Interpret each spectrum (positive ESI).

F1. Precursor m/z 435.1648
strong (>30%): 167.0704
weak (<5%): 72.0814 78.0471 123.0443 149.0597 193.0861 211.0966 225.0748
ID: Best ion formula, uncertain: C22H27O9+. Collision energy 27.5.
Annotated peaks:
  211.0966 C11H15O4+
  167.0704 C9H11O3+
Structure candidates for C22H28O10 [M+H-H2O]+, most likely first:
  0.11 COC1=CC2(C=C(OC)C1=O)C(CO)C(c1cc(OC)c(O)c(OC)c1)OC2C(O)CO
  0.89 none of these

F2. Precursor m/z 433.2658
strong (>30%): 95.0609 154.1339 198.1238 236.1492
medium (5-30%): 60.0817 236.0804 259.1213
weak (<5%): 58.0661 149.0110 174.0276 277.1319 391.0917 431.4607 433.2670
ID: By mass alone: 154.1339 C8H16N3+, 95.0609 C5H7N2+. Candidate ion formulas, none certain: C19H37N4O7+ (score 0.22, explains 75%). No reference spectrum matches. Collision energy 27.5.

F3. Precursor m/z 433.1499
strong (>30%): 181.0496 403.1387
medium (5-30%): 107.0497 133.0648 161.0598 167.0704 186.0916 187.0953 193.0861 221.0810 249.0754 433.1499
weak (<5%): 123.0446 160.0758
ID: Ion C22H25O9+, likely [M+H]+ of C22H24O9; structure open. Collision energy 27.5.
Annotated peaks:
  433.1499 precursor
  403.1387 C21H23O8+ loss of CH2O
  249.0754 C13H13O5+
  221.0810 C12H13O4+
  193.0861 C11H13O3+
  181.0496 C9H9O4+
  167.0704 C9H11O3+
  161.0598 C10H9O2+
  133.0648 C9H9O+
  107.0497 C7H7O+
Structure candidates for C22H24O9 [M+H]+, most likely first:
  0.18 C=C(C(=O)c1cc(OC)c(O)c(OC)c1)C(CO)C(=O)c1cc(OC)c(O)c(OC)c1
  0.09 COc1cc(C2OC(=O)C3C(c4cc(OC)c(O)c(OC)c4)OCC23)cc(OC)c1O (in silico)
  0.73 none of these

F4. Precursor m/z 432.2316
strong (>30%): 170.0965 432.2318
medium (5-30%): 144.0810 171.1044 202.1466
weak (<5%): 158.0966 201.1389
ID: Best ion formula, uncertain: C23H34N3O3S+. Collision energy 27.5.
Annotated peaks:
  432.2318 precursor
  202.1466 C13H18N2+•
  201.1389 C13H17N2+
  171.1044 C12H13N+•
  170.0965 C12H12N+
  144.0810 C10H10N+

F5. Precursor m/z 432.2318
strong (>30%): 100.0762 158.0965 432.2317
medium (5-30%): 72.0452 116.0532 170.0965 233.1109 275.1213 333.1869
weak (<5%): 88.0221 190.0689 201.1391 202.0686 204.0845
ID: Best ion formula, uncertain: C23H34N3O3S+. Collision energy 27.5.
Annotated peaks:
  432.2317 precursor
  333.1869 C18H27N3OS+•
  275.1213 C15H19N2OS+
  233.1109 C13H17N2S+
  201.1391 C13H17N2+
  170.0965 C12H12N+
  158.0965 C11H12N+
  116.0532 C5H10NS+
  100.0762 C5H10NO+
  72.0452 C3H6NO+

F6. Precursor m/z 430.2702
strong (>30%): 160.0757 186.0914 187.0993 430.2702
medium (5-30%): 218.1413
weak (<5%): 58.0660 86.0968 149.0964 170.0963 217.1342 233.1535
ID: Best ion formula, uncertain: C24H36N3O4+. Collision energy 27.5.
Annotated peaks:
  430.2702 precursor
  218.1413 C13H18N2O+•
  187.0993 C12H13NO+•
  186.0914 C12H12NO+
  160.0757 C10H10NO+

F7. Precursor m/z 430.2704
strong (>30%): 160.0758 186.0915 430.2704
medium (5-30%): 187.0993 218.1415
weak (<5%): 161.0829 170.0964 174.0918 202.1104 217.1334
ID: Best ion formula, uncertain: C24H36N3O4+. Collision energy 27.5.
Annotated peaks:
  430.2704 precursor
  218.1415 C13H18N2O+•
  217.1334 C13H17N2O+
  187.0993 C12H13NO+•
  186.0915 C12H12NO+
  160.0758 C10H10NO+

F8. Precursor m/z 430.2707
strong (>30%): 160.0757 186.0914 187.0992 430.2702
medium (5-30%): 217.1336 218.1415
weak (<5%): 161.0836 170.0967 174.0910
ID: Best ion formula, uncertain: C24H36N3O4+. Collision energy 27.5.
Annotated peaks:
  430.2702 precursor
  218.1415 C13H18N2O+•
  217.1336 C13H17N2O+
  187.0992 C12H13NO+•
  186.0914 C12H12NO+
  160.0757 C10H10NO+

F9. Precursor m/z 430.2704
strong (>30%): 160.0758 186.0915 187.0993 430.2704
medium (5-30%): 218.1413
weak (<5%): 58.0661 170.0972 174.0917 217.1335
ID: Best ion formula, uncertain: C24H36N3O4+. Collision energy 27.5.
Annotated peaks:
  430.2704 precursor
  218.1413 C13H18N2O+•
  217.1335 C13H17N2O+
  187.0993 C12H13NO+•
  186.0915 C12H12NO+
  160.0758 C10H10NO+

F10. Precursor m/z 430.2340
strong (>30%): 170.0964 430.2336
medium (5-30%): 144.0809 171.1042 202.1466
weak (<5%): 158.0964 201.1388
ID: Candidate ion formulas, none certain: C23H32N3O5+ (score 0.80, explains 100%). If right, neutral C23H31N3O5, [M+H]+. Under C23H32N3O5+: fragments: 170.0964 C12H12N+, 144.0809 C10H10N+. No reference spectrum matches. Collision energy 27.5.

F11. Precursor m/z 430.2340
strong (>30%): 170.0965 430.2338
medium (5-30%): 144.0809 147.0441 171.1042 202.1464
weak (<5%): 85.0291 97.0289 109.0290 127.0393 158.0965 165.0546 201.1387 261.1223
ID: Candidate ion formulas, none certain: C23H32N3O5+ (score 0.79, explains 95%). If right, neutral C23H31N3O5, [M+H]+. Under C23H32N3O5+: fragment formulas: 201.1387 C13H17N2+, 170.0965 C12H12N+, 147.0441 C9H7O2+, 144.0809 C10H10N+. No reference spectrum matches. Collision energy 27.5.

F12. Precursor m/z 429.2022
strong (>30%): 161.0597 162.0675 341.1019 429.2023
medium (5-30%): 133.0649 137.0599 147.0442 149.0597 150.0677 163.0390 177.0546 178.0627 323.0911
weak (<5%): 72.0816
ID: Best ion formula, uncertain: C23H29N2O6+. Collision energy 27.5.
Annotated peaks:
  429.2023 precursor
  341.1019 C19H17O6+ loss of C4H12N2
  177.0546 C10H9O3+
  163.0390 C9H7O3+
  162.0675 C10H10O2+•
  161.0597 C10H9O2+
  150.0677 C9H10O2+•
  149.0597 C9H9O2+
  147.0442 C9H7O2+
  137.0599 C8H9O2+
  133.0649 C9H9O+

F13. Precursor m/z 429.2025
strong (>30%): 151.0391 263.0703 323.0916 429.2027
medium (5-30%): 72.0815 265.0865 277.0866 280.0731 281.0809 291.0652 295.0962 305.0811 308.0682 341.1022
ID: Ion C23H29N2O6+, likely [M+H]+ of C23H28N2O6; structure open. Collision energy 27.5.
Annotated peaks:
  429.2027 precursor
  341.1022 C19H17O6+ loss of C4H12N2
  295.0962 C18H15O4+
  281.0809 C17H13O4+
  280.0731 C17H12O4+•
  265.0865 C17H13O3+
  151.0391 C8H7O3+
  72.0815 C4H10N+

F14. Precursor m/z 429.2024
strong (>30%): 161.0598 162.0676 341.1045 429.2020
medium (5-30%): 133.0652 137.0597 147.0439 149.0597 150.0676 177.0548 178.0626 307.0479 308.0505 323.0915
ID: Best ion formula, uncertain: C23H29N2O6+. Collision energy 27.5.
Annotated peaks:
  429.2020 precursor
  177.0548 C10H9O3+
  162.0676 C10H10O2+•
  161.0598 C10H9O2+
  150.0676 C9H10O2+•
  149.0597 C9H9O2+
  147.0439 C9H7O2+
  137.0597 C8H9O2+
  133.0652 C9H9O+

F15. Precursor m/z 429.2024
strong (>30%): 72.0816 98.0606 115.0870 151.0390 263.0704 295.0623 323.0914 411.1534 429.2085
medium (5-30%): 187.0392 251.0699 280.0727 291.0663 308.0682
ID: By mass alone: 115.0870 C5H11N2O+, 98.0606 C5H8NO+. No confident formula. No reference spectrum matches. Collision energy 27.5.

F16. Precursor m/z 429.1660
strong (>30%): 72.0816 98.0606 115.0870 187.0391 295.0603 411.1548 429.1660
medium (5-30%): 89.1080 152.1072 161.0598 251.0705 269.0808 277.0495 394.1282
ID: Ion C22H25N2O7+, likely [M+H]+ of C22H24N2O7; structure open. Collision energy 27.5.
Annotated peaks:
  429.1660 precursor
  411.1548 C22H23N2O6+ loss of H2O
  394.1282 C22H20NO6+ loss of H2O + NH3
  295.0603 C17H11O5+
  269.0808 C16H13O4+
  251.0705 C16H11O3+
  187.0391 C11H7O3+
  161.0598 C10H9O2+
  152.1072 C9H14NO+
  115.0870 C5H11N2O+
  98.0606 C5H8NO+
  89.1080 C4H13N2+
  72.0816 C4H10N+

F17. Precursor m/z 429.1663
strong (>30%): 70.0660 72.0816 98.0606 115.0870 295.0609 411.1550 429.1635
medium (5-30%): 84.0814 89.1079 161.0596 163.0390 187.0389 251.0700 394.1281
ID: By mass alone: 115.0870 C5H11N2O+, 98.0606 C5H8NO+, 89.1079 C4H13N2+, 84.0814 C5H10N+. No confident formula. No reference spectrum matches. Collision energy 27.5.

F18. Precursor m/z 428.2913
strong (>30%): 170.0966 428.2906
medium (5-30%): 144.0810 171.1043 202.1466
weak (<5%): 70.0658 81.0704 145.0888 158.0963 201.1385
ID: Best ion formula, uncertain: C25H38N3O3+. Collision energy 27.5.
Annotated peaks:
  428.2906 precursor
  202.1466 C13H18N2+•
  201.1385 C13H17N2+
  171.1043 C12H13N+•
  170.0966 C12H12N+
  144.0810 C10H10N+

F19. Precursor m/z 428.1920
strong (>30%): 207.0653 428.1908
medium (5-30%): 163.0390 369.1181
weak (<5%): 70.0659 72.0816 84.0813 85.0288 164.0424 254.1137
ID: Ion C20H30NO9+, likely [M]+ of C20H30NO9; structure open. Likely class: Cinnamic acids and derivatives. Collision energy 27.5.
Annotated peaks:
  428.1908 precursor
  369.1181 C17H21O9+ loss of C3H9N
  207.0653 C11H11O4+
  163.0390 C9H7O3+
Structure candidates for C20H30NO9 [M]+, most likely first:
  0.10 C[N+](C)(C)CCOC(=O)C=Cc1ccc(O)c(OC2OC(CO)C(O)C(O)C2O)c1 (in silico)
  0.06 C[N+](C)(C)CCOC(=O)C=Cc1ccc(OC2OC(CO)C(O)C(O)C2O)c(O)c1 (in silico)
  0.84 none of these

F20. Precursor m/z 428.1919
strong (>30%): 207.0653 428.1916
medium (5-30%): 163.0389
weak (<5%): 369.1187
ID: Ion C20H30NO9+, likely [M]+ of C20H30NO9; structure open. Likely class: Cinnamic acids and derivatives. Collision energy 27.5.
Annotated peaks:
  428.1916 precursor
  369.1187 C17H21O9+ loss of C3H9N
  207.0653 C11H11O4+
  163.0389 C9H7O3+
Structure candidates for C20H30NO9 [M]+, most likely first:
  0.10 C[N+](C)(C)CCOC(=O)C=Cc1ccc(O)c(OC2OC(CO)C(O)C(O)C2O)c1 (in silico)
  0.06 C[N+](C)(C)CCOC(=O)C=Cc1ccc(OC2OC(CO)C(O)C(O)C2O)c(O)c1 (in silico)
  0.84 none of these

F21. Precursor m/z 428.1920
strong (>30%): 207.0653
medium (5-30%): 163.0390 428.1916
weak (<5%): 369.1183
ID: Ion C20H30NO9+, likely [M]+ of C20H30NO9; structure open. Likely class: Cinnamic acids and derivatives. Collision energy 27.5.
Annotated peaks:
  428.1916 precursor
  207.0653 C11H11O4+
  163.0390 C9H7O3+
Structure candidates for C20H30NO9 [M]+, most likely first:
  0.10 C[N+](C)(C)CCOC(=O)C=Cc1ccc(O)c(OC2OC(CO)C(O)C(O)C2O)c1 (in silico)
  0.06 C[N+](C)(C)CCOC(=O)C=Cc1ccc(OC2OC(CO)C(O)C(O)C2O)c(O)c1 (in silico)
  0.84 none of these

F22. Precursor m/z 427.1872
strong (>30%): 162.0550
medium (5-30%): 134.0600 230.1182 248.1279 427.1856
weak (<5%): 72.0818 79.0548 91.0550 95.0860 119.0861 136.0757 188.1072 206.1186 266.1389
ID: Best ion formula, uncertain: C23H27N2O6+. Collision energy 27.5.
Annotated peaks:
  427.1856 precursor
  248.1279 C14H18NO3+
  230.1182 C14H16NO2+
  162.0550 C9H8NO2+
  134.0600 C8H8NO+

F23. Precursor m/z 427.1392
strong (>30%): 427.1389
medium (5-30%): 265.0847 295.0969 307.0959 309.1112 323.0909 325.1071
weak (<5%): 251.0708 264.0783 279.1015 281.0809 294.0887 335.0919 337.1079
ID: Best ion formula, uncertain: C23H23O8+. Collision energy 27.5.
Annotated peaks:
  427.1389 precursor
  337.1079 C20H17O5+ loss of C3H6O3
  335.0919 C20H15O5+ loss of C3H8O3
  325.1071 C19H17O5+
  323.0909 C19H15O5+
  307.0959 C19H15O4+
  295.0969 C18H15O4+
  294.0887 C18H14O4+•
  281.0809 C17H13O4+
  279.1015 C18H15O3+
  264.0783 C17H12O3+•
  251.0708 C16H11O3+

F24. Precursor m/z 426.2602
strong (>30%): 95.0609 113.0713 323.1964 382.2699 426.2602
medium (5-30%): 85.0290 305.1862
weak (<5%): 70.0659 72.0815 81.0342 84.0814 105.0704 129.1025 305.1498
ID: Precursor loses CO2 to 382.2699. Candidate ion formulas, none certain: C21H36N3O6+ (score 0.67, explains 92%). If right, neutral C21H35N3O6, [M+H]+. Under C21H36N3O6+: peaks explained: 382.2699 C20H36N3O4+, 323.1964 C17H27N2O4+, 305.1862 C17H25N2O3+, 129.1025 C6H13N2O+, 113.0713 C5H9N2O+, 95.0609 C5H7N2+, 85.0290 C4H5O2+. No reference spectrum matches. Collision energy 27.5.

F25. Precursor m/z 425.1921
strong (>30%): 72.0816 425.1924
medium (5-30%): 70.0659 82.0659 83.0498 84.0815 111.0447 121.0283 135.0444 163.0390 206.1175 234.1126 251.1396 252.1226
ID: By mass alone: 111.0447 C6H7O2+, 84.0815 C5H10N+, 83.0498 C5H7O+. Commonly read as 84.0815 (lysine or pipecolate immonium), though other structures fit. No confident formula. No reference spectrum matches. Collision energy 27.5.

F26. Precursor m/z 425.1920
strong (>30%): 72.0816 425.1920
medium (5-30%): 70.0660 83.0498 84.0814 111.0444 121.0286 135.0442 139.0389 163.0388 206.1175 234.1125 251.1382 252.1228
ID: By mass alone: 139.0389 C7H7O3+, 111.0444 C6H7O2+, 84.0814 C5H10N+, 83.0498 C5H7O+. Commonly read as 84.0814 (lysine or pipecolate immonium), though other structures fit. No confident formula. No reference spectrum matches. Collision energy 27.5.

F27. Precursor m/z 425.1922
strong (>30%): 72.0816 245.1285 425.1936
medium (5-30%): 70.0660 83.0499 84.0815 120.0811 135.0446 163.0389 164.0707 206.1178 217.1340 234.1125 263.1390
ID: Precursor loses C6H10O5 to 263.1390, C6H12O6 to 245.1285. By mass alone: 120.0811 C8H10N+, 84.0815 C5H10N+. Commonly read as 120.0811 (phenylalanine immonium), 84.0815 (lysine or pipecolate immonium), though other structures fit. No confident formula. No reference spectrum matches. Collision energy 27.5.

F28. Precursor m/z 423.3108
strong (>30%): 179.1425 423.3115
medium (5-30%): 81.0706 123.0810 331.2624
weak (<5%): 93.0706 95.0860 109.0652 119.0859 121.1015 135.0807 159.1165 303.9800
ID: Ion C25H43O5+, likely [M+H]+ of C25H42O5; structure open. Collision energy 27.5.
Annotated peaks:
  423.3115 precursor
  179.1425 C12H19O+
  159.1165 C12H15+
  135.0807 C9H11O+
  123.0810 C8H11O+
  121.1015 C9H13+
  119.0859 C9H11+
  109.0652 C7H9O+
  95.0860 C7H11+
  93.0706 C7H9+
  81.0706 C6H9+
Structure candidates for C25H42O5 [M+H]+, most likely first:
  0.16 CCCCCc1oc(C=CCCCCCCCCC(=O)OCC(O)CO)c(C)c1C (in silico)
  0.84 none of these

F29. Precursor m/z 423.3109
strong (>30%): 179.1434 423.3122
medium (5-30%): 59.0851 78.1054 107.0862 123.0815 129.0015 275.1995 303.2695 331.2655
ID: By mass alone: 107.0862 C8H11+, 59.0851 C4H11+. No confident formula. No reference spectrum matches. Collision energy 27.5.

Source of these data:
Study organism: Selaginella moellendorffii
MS platform: Q Exactive
Data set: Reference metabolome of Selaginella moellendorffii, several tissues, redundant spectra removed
